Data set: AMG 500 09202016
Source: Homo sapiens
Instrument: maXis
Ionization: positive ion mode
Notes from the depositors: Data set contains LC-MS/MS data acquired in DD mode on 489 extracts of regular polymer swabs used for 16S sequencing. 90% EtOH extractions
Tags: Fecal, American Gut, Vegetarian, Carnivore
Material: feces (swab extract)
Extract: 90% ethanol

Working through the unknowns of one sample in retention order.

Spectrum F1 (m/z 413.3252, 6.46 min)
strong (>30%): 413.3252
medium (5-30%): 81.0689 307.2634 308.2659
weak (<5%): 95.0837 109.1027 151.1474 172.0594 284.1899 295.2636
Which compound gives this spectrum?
Tentative composition C24H45O5+.

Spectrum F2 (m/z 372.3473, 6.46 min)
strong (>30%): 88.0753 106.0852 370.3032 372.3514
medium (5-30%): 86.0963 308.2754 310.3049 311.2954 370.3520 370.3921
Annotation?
Tentatively N,N-bis(2-hydroxyethyl)octadecanamide, CCCCCCCCCCCCCCCCCC(=O)N(CCO)CCO or a related isomer (C22H45NO3, [M+H]+). Class: Fatty Acyls. (p = 0.68).
Peaks:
86.0963 C5H12N+
88.0753 C4H10NO+
106.0852 C4H12NO2+
Structure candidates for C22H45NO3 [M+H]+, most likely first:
N,N-bis(2-hydroxyethyl)octadecanamide, CCCCCCCCCCCCCCCCCC(=O)N(CCO)CCO (0.68)
something else (0.32)

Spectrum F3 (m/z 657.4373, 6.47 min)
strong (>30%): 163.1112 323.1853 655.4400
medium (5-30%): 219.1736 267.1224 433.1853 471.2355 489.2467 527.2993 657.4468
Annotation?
The ion is C39H61O8+. Class: Benzene and substituted derivatives. (p = 0.96).
Peaks:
163.1112 C11H15O+
219.1736 C15H23O+
267.1224 C14H19O5+
433.1853 C23H29O8+
471.2355 C27H35O7+
489.2467 C27H37O8+
527.2993 C31H43O7+

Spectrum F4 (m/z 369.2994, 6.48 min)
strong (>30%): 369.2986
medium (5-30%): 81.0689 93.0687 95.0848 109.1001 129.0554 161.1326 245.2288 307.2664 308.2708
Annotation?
Low-mass fragments fit 95.0848 C7H11+, 81.0689 C6H9+. No formula scored well. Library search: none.

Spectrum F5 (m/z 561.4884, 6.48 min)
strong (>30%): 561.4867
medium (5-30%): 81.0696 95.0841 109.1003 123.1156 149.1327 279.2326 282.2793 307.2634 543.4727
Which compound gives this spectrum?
The ion is C36H65O4+.

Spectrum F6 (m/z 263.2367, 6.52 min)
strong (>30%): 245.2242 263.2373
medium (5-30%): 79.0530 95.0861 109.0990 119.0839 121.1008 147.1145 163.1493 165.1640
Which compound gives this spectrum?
The ion is C18H31O+. May be an in-source fragment.

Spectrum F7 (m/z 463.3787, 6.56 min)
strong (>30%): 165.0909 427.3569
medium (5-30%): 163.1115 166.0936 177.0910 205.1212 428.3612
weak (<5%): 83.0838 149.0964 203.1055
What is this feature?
Tentatively Cc1c(C)c2c(c(C)c1O)CCC(C)(CCCC(C)CCCC(C)(O)CCCC(C)(C)O)O2 or a related isomer (C29H50O4, [M+H]+). Class: Prenol lipids. (p = 0.51).
Peaks:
149.0964 C10H13O+
163.1115 C11H15O+
165.0909 C10H13O2+
177.0910 C11H13O2+
203.1055 C13H15O2+
205.1212 C13H17O2+
427.3569 C29H47O2+
Structure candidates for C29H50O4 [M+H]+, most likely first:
Cc1c(C)c2c(c(C)c1O)CCC(C)(CCCC(C)CCCC(C)(O)CCCC(C)(C)O)O2 (0.37)
CC1=C(C)C(=O)C(CCC(C)(O)CCCC(C)CCCC(C)CCCC(C)(C)O)=C(C)C1=O (0.10)
Cc1c(C)c2c(c(C)c1O)CCC(C)(CCCC(C)CC(O)CC(C)CCCC(C)(C)O)O2 (0.09)
Cc1c(C)c2c(c(C)c1O)CC(O)C(C)(CCCC(C)CCCC(C)CCCC(C)CO)O2 (in silico) (0.04)
something else (0.40)

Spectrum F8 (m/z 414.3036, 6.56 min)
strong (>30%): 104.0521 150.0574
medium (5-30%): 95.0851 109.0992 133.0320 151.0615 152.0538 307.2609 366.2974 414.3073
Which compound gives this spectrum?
A weak lead: FA 18:1 amide of methionine, C23H43NO3S, [M+H]+. (p = 0.56).
Peaks:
95.0851 C7H11+
104.0521 C4H10NS+
133.0320 C5H9O2S+
150.0574 C5H12NO2S+
307.2609 C20H35O2+
366.2974 C22H40NO3+

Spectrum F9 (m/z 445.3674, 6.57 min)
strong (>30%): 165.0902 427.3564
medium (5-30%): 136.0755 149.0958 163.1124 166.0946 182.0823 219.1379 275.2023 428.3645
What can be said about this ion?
Ion C29H49O3+, likely [M+H]+ of C29H48O3; structure open. Class: Prenol lipids. (p = 0.80).
Peaks:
149.0958 C10H13O+
165.0902 C10H13O2+
219.1379 C14H19O2+
427.3564 C29H47O2+
428.3645 C29H48O2+•
Structure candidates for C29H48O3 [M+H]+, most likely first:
Cc1c(C)c2c(c(C)c1O)CC(=O)C(C)(CCCC(C)CCCC(C)CCCC(C)C)O2 (0.04)
Cc1c(C)c2c(c(C)c1O)CCC(C)(CCCC(C)CCCC(C)CCCC(C)C=O)O2 (in silico) (0.03)
Cc1c(C)c2c(c(C)c1O)CCC(C)(CCCC(C)CCCC(C)CCCC1(C)CO1)O2 (in silico) (0.03)
something else (0.90)

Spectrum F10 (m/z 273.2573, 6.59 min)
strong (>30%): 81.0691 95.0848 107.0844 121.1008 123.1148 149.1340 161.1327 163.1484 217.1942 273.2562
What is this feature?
The ion is C20H33+. (p = 1.00).
Peaks:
81.0691 C6H9+
95.0848 C7H11+
107.0844 C8H11+
121.1008 C9H13+
161.1327 C12H17+
163.1484 C12H19+
217.1942 C16H25+
273.2562 precursor

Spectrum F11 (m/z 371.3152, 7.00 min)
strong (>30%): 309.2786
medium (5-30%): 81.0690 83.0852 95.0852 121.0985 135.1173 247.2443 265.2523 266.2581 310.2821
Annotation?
Tentatively 2-(2-hydroxyethoxy)ethyl (Z)-octadec-9-enoate, CCCCCCCCC=CCCCCCCCC(=O)OCCOCCO or a related isomer (C22H42O4, [M+H]+). Class: Fatty Acyls. (p = 0.55).
Peaks:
81.0690 C6H9+
83.0852 C6H11+
95.0852 C7H11+
265.2523 C18H33O+
309.2786 C20H37O2+
Structure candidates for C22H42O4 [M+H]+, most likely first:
2-(2-hydroxyethoxy)ethyl (Z)-octadec-9-enoate, CCCCCCCCC=CCCCCCCCC(=O)OCCOCCO (0.55)
something else (0.45)

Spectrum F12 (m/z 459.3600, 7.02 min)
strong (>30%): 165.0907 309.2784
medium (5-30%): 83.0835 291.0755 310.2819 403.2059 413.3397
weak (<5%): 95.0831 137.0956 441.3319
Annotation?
Low-mass fragments fit 165.0907 C10H13O2+. Tentative formulas, best first: C26H52O4P+ 0.25. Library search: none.

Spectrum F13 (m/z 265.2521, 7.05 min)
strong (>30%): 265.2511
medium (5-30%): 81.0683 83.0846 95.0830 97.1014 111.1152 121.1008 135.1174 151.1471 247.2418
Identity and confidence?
The ion is C18H33O+. Class: Fatty Acyls. (p = 1.00).
Peaks:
83.0846 C6H11+
97.1014 C7H13+
121.1008 C9H13+
151.1471 C11H19+
247.2418 C18H31+
265.2511 precursor

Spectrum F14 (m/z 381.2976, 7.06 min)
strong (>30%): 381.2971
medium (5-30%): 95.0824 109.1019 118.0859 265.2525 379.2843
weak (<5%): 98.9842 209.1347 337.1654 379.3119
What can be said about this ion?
The ion is C21H42NaO4+. This ion alone may not settle the call.

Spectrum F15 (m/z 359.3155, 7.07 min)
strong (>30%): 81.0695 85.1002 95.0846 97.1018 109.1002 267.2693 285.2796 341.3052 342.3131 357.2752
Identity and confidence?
The ion is C21H43O4+.

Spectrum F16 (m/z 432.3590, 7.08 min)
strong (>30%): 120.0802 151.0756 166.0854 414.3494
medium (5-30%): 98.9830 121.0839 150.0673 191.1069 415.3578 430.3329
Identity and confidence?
Low-mass fragments fit 120.0802 C8H10N+. Possible markers: 120.0802 (phenylalanine immonium). No formula scored well. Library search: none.

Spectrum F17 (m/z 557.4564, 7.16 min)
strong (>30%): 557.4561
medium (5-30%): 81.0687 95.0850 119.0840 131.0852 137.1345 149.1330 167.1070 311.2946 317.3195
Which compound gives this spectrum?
The ion is C36H61O4+.

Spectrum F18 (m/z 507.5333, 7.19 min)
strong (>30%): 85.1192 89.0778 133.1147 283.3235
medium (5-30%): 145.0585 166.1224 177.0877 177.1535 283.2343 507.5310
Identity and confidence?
Low-mass fragments fit 166.1224 C10H16NO+. No formula scored well. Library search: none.

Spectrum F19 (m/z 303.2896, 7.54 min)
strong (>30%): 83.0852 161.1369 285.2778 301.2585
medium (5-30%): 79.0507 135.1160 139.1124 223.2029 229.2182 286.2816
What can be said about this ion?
The ion is C18H39O3+. This ion alone may not settle the call. Much of the strong signal is not assigned to this ion.

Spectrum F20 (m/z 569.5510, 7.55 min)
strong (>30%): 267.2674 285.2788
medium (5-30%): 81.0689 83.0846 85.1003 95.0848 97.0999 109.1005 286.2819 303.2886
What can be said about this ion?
The ion is C36H73O4+. (p = 1.00).
Peaks:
81.0689 C6H9+
83.0846 C6H11+
85.1003 C6H13+
95.0848 C7H11+
97.0999 C7H13+
109.1005 C8H13+
267.2674 C18H35O+
303.2886 C18H39O3+

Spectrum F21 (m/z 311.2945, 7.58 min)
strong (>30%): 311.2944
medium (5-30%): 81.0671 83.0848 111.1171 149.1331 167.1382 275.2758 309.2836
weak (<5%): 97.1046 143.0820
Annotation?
The ion is C20H39O2+.

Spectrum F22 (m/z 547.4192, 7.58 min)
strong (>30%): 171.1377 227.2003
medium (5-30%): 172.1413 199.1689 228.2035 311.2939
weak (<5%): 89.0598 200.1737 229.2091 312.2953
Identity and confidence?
Tentatively CCCCCCCCCCCC(=O)OCCOCCOCCOCCOCCOC(=O)CCCCCCC or a related isomer (C30H58O8, [M+H]+). (p = 0.70).
Peaks:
171.1377 C10H19O2+
199.1689 C12H23O2+
227.2003 C14H27O2+
311.2939 C20H39O2+
Structure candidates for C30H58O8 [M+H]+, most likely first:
CCCCCCCCCCCC(=O)OCCOCCOCCOCCOCCOC(=O)CCCCCCC (0.70)
CCCCCCCCCCCC(=O)OCCOCCOCCOCCOCCOC(=O)C(CC)CCCC (0.08)
something else (0.22)

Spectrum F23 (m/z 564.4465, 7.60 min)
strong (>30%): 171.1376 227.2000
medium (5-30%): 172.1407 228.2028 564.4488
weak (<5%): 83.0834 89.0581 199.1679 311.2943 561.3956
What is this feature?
Tentatively CCCCCCCCCCCC(=O)OCCOCCOCCOCCOCCOC(=O)CCCCCCC or a related isomer (C30H58O8, [M+NH4]+). Class: Glycerolipids. (p = 0.55).
Peaks:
171.1376 C10H19O2+
227.2000 C14H27O2+
564.4488 precursor
Structure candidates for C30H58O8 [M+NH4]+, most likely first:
CCCCCCCCCCCC(=O)OCCOCCOCCOCCOCCOC(=O)CCCCCCC (0.55)
CCCCCCCCCCCC(=O)OCCOCCOCCOCCOCCOC(=O)C(CC)CCCC (0.07)
something else (0.38)

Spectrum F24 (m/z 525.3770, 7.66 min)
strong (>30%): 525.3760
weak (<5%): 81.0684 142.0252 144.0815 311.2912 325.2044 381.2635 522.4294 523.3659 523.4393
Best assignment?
Tentative composition C28H54NaO7+. A better scan would help confirm this.

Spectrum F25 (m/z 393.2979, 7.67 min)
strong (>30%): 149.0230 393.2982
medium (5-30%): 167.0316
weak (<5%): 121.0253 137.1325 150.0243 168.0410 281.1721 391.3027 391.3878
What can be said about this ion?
Ion C22H42NaO4+, likely [M+Na]+ of C22H42O4; structure open.

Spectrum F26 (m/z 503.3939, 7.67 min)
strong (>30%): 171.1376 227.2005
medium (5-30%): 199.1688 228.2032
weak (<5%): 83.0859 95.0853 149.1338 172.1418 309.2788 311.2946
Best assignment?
Tentatively CCCCCCCCCCCC(=O)OCCOCCOCCOCCOC(=O)CCCCCCC or a related isomer (C28H54O7, [M+H]+). (p = 0.67).
Peaks:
171.1376 C10H19O2+
199.1688 C12H23O2+
227.2005 C14H27O2+
Structure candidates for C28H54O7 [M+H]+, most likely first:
CCCCCCCCCCCC(=O)OCCOCCOCCOCCOC(=O)CCCCCCC (0.67)
something else (0.33)

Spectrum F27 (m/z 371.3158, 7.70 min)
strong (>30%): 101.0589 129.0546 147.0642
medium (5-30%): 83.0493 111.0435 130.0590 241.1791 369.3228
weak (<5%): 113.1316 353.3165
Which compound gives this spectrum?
[M+H]+ of C22H42O4, probably Di(2-ethylhexyl) adipate, CCCCC(CC)COC(=O)CCCCC(=O)OCC(CC)CCCC. Class: Fatty Acyls. (p = 0.71).
Peaks:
83.0493 C5H7O+
101.0589 C5H9O2+
111.0435 C6H7O2+
129.0546 C6H9O3+
147.0642 C6H11O4+
241.1791 C14H25O3+ from *C(=O)CCCCC(=O)OCC(CC)CCCC
Structure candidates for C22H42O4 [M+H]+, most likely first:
Di(2-ethylhexyl) adipate, CCCCC(CC)COC(=O)CCCCC(=O)OCC(CC)CCCC (0.71)
bis(2,2,4-trimethylpentyl) hexanedioate, CC(C)CC(C)(C)COC(=O)CCCCC(=O)OCC(C)(C)CC(C)C (0.05)
Dioctyl adipate, CCCCCCCCOC(=O)CCCCC(=O)OCCCCCCCC (0.04)
something else (0.20)

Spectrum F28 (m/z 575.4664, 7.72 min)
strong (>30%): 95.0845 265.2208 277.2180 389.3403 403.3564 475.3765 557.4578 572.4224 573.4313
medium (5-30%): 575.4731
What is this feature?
Tentative composition C36H63O5+.

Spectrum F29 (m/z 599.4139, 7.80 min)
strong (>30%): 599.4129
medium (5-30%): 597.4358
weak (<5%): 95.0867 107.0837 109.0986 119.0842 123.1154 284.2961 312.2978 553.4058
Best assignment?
Tentative composition C33H59O9+. A better scan would help confirm this.

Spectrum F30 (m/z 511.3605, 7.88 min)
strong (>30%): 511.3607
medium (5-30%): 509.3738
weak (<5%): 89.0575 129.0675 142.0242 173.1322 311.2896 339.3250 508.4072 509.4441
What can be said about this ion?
Tentative composition C29H51O7+. A better scan would help confirm this.

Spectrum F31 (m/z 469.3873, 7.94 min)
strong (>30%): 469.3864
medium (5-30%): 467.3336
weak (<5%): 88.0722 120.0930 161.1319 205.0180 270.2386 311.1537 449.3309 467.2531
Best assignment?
The ion is C26H54NaO5+. This ion alone may not settle the call.

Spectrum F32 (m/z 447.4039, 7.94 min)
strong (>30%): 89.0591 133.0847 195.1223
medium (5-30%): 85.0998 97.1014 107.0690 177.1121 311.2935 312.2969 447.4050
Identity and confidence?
Tentatively 2-[2-[2-(2-octadecoxyethoxy)ethoxy]ethoxy]ethanol, CCCCCCCCCCCCCCCCCCOCCOCCOCCOCCO or a related isomer (C26H54O5, [M+H]+). (p = 0.66).
Peaks:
85.0998 C6H13+
97.1014 C7H13+
107.0690 C4H11O3+
195.1223 C8H19O5+
447.4050 precursor
Structure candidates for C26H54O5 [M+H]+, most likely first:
2-[2-[2-(2-octadecoxyethoxy)ethoxy]ethoxy]ethanol, CCCCCCCCCCCCCCCCCCOCCOCCOCCOCCO (0.66)
something else (0.34)

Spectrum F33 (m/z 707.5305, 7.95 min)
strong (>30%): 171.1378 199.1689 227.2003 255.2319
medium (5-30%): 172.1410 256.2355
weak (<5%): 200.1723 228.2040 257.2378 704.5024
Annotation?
Tentative composition C38H75O11+. (p = 0.54).
Peaks:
171.1378 C10H19O2+
199.1689 C12H23O2+
227.2003 C14H27O2+
Structure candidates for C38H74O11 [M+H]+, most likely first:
CCCCCCCCCCCCCC(=O)OCCOCCOCCOCCOCCOCCOCCOCCOC(=O)CCCCCCC (in silico) (0.14)
something else (0.86)

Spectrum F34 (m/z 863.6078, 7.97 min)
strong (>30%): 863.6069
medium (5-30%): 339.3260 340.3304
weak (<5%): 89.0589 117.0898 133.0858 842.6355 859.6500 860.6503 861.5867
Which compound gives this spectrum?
Low-mass fragments fit 133.0858 C6H13O3+, 89.0589 C4H9O2+. Possible markers: 133.0858 (polyethylene glycol unit), 89.0589 (polyethylene glycol unit). No formula scored well. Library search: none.
